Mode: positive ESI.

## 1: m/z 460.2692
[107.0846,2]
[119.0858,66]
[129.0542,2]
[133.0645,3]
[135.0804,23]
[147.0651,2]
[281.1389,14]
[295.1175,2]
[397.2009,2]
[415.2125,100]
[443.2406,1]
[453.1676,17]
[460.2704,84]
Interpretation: Ion formula probably C26H38NO6+. RT = 52 s.
Fragment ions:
- m/z 119.0858 C9H11+
- m/z 135.0804 C9H11O+
- m/z 281.1389 C15H21O5+
- m/z 415.2125 C24H31O6+ (loss of C2H7N)
- m/z 460.2704 precursor

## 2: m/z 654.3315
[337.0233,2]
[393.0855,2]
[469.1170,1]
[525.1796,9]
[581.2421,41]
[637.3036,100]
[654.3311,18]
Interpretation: Ion formula probably C33H54NO8P2+. RT = 166 s.
Fragment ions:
- m/z 525.1796 C25H35O8P2+
- m/z 581.2421 C29H43O8P2+ (loss of C4H11N)
- m/z 637.3036 C33H51O8P2+ (loss of NH3)
- m/z 654.3311 precursor
Structure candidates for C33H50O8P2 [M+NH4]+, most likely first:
- CC(C)(C)c1ccc(OP2(=O)OCC3(CO2)COP(=O)(Oc2ccc(C(C)(C)C)cc2C(C)(C)C)OC3)c(C(C)(C)C)c1 0.38
- not listed 0.62

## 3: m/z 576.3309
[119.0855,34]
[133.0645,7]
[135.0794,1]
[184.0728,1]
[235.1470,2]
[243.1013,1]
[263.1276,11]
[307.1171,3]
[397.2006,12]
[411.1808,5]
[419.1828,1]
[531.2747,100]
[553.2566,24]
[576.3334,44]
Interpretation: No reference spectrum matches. Ranked ion formulas (unconfirmed): C28H51NO9P+ 0.14. Mass differences fit C2H7N to 531.2747. Low-mass fragments fit 119.0855 C9H11+. RT = 171 s

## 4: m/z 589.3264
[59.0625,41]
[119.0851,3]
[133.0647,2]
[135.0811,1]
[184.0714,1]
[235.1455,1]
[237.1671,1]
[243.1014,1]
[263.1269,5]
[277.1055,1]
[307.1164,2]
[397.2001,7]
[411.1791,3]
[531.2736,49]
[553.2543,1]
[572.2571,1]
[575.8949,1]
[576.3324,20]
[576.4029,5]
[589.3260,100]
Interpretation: Ion formula probably C35H45N2O6+. Another ion of the same compound would help confirm this. RT = 171 s

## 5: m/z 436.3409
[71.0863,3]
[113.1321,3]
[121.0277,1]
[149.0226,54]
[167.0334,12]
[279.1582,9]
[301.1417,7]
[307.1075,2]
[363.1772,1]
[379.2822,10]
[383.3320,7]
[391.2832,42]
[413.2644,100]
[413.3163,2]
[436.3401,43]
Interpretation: Ion C26H46NO4+, likely [M+NH4]+ of C26H42O4; structure open. Likely class: Benzene and substituted derivatives. This scan alone may not settle the call. RT = 172 s.
Fragment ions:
- m/z 149.0226 C8H5O3+
- m/z 167.0334 C8H7O4+
- m/z 279.1582 C16H23O4+
- m/z 379.2822 C23H39O4+ (loss of C3H7N)
- m/z 391.2832 C24H39O4+ (loss of C2H7N)
- m/z 436.3401 precursor

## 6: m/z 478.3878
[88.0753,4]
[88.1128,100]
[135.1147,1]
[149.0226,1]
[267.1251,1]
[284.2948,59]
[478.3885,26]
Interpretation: Ion formula probably C29H52NO4+. Likely class: Steroids and steroid derivatives. RT = 182 s.
Fragment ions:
- m/z 88.0753 C4H10NO+
- m/z 88.1128 C5H14N+
- m/z 284.2948 C18H38NO+
- m/z 478.3885 precursor

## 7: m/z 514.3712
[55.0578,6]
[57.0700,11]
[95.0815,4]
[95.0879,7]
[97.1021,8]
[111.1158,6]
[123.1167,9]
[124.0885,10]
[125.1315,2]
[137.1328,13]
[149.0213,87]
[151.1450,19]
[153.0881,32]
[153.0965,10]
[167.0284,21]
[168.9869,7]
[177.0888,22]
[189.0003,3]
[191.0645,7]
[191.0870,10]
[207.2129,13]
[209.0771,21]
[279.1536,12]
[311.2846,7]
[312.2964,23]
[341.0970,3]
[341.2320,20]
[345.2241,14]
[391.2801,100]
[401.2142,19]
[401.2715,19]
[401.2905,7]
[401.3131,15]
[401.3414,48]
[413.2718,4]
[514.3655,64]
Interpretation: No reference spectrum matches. No confident formula. Low-mass fragments fit 137.1328 C10H17+, 123.1167 C9H15+, 111.1158 C8H15+, 97.1021 C7H13+, 57.0700 C4H9+. RT = 191 s

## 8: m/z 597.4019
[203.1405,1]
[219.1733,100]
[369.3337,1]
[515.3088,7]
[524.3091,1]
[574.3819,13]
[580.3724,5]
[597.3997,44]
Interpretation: Ion formula probably C34H53N4O5+. RT = 191 s.
Fragment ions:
- m/z 219.1733 C15H23O+
- m/z 580.3724 C34H50N3O5+ (loss of NH3)
- m/z 597.3997 precursor
Structure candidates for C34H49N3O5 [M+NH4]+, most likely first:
- Cn1c(=O)n(Cc2cc(C(C)(C)C)c(O)c(C(C)(C)C)c2)c(=O)n(Cc2cc(C(C)(C)C)c(O)c(C(C)(C)C)c2)c1=O 0.50
- not listed 0.50

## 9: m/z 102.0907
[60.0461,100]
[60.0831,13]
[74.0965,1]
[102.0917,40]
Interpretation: Ion formula probably C5H12NO+. Much of the strong signal is not assigned to this ion. RT = 192 s

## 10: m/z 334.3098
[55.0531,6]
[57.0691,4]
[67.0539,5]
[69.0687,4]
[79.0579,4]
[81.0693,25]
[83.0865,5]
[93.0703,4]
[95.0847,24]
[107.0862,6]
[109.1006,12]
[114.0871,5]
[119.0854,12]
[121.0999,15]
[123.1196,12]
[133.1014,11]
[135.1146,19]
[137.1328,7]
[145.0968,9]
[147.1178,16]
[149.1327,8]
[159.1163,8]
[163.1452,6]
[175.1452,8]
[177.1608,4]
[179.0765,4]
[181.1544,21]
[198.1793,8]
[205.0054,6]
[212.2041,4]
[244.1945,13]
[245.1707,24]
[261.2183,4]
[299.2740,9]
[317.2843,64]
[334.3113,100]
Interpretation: The ion is C22H40NO+. This scan alone may not settle the call. RT = 200 s.
Fragment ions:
- m/z 55.0531 C4H7+
- m/z 57.0691 C4H9+
- m/z 67.0539 C5H7+
- m/z 69.0687 C5H9+
- m/z 81.0693 C6H9+
- m/z 83.0865 C6H11+
- m/z 93.0703 C7H9+
- m/z 95.0847 C7H11+
- m/z 107.0862 C8H11+
- m/z 109.1006 C8H13+
- m/z 119.0854 C9H11+
- m/z 121.0999 C9H13+
- m/z 133.1014 C10H13+
- m/z 137.1328 C10H17+
- m/z 147.1178 C11H15+
- m/z 149.1327 C11H17+
- m/z 159.1163 C12H15+
- m/z 261.2183 C18H29O+ (loss of C4H11N)
- m/z 299.2740 C22H35+ (loss of H2O + NH3)
- m/z 317.2843 C22H37O+ (loss of NH3)
- m/z 334.3113 precursor

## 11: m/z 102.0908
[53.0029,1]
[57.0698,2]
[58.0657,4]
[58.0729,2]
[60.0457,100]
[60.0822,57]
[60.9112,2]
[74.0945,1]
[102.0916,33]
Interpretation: Ion formula probably C5H12NO+. RT = 202 s.
Fragment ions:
- m/z 60.0457 C2H6NO+ (loss of C3H6)
- m/z 60.0822 C3H10N+ (loss of C2H2O)
- m/z 102.0916 precursor

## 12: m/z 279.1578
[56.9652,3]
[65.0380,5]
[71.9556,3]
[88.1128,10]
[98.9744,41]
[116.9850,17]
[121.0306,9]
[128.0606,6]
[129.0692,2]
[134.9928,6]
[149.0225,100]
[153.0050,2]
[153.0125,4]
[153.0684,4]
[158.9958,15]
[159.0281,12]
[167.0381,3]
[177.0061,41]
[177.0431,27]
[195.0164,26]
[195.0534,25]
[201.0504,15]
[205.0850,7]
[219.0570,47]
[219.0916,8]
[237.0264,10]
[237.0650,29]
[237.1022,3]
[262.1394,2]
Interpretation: Ion formula probably C16H23O4+. This scan alone may not settle the call. Much of the strong signal is not assigned to this ion. RT = 202 s

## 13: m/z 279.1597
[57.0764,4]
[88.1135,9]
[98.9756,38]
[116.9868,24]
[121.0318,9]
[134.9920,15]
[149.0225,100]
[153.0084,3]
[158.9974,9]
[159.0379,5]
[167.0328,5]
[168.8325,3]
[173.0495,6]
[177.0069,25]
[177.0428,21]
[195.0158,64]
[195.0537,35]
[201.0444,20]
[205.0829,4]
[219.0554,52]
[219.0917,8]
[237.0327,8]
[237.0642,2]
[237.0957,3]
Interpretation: Ion C16H23O4+, likely [M+H]+ of C16H22O4; structure open. Much of the strong signal is not assigned to this ion. RT = 217 s

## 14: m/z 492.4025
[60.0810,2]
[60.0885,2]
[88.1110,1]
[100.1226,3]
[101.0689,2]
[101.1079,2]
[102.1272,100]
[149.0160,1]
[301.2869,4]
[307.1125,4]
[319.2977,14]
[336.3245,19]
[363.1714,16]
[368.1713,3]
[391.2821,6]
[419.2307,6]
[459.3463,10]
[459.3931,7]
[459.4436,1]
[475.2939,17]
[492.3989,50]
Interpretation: Ion formula probably C30H54NO4+. This scan alone may not settle the call. RT = 228 s.
Fragment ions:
- m/z 102.1272 C6H16N+
- m/z 301.2869 C22H37+
- m/z 319.2977 C22H39O+
- m/z 336.3245 C22H42NO+
- m/z 391.2821 C24H39O4+
- m/z 492.3989 precursor

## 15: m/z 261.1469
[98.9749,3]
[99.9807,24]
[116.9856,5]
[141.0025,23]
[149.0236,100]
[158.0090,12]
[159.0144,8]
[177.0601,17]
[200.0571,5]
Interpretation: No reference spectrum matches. Ranked ion formulas (unconfirmed): C16H21O3+ 0.11. RT = 238 s

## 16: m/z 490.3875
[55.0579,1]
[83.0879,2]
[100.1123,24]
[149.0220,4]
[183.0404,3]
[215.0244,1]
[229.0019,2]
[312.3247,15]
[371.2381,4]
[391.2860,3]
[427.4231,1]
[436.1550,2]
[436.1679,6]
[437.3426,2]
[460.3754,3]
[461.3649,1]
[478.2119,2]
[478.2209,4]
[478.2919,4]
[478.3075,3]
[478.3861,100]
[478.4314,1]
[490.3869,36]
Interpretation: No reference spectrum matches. Ranked ion formulas (unconfirmed): C30H52NO4+ 0.59. Top candidate: [M+H]+ of C30H51NO4. Under C30H52NO4+: assigned ions: 312.3247 C20H42NO+, 100.1123 C6H14N+. RT = 241 s

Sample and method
Sample origin: Mus musculus
Sample: material: plasma; treatment: maternal control diet plus BPA; time: 10 months
Study: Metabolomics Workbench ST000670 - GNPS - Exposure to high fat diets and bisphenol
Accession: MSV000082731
